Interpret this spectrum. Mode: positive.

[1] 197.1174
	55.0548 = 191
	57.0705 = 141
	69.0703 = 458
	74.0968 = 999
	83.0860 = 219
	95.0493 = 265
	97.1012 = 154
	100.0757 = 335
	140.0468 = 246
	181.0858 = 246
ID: The ion is C11H17O3+. This scan alone may not settle the call. Observed at 0.2 min.
Possible structures for C11H16O3 [M+H]+ (probability): 0.16 Loliolide, CC1(C)CC(O)CC2(C)OC(=O)C=C12; 0.84 none of these
Annotated peaks: 181.0858 = C10H13O3+; 140.0468 = C7H8O3+•; 97.1012 = C7H13+; 95.0493 = C6H7O+; 83.0860 = C6H11+; 69.0703 = C5H9+; 57.0705 = C4H9+; 55.0548 = C4H7+

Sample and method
Species: Homo sapiens
Acquired on: Q Exactive
Clinical group: healthy
Extract: ethanol-water (9:1)
Method: C18 positive ESI, Q Exactive
Material: arm skin
Data set: Amerindians UrbanizationGradient
MassIVE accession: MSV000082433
